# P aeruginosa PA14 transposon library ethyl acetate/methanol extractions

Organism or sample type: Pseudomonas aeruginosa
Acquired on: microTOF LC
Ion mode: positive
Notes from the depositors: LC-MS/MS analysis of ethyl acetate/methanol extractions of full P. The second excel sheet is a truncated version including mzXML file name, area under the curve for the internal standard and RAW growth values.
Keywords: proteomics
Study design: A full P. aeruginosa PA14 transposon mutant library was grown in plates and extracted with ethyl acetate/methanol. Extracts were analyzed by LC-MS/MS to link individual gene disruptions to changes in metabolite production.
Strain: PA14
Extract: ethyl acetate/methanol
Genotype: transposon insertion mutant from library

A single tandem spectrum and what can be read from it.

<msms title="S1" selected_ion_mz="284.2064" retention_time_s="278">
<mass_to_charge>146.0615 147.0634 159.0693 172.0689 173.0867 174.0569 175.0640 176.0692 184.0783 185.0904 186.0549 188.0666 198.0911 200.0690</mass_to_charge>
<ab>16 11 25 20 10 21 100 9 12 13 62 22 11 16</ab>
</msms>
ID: Reads as calcium adduct ion (CaC15H32O2+). This scan alone may not settle the call.
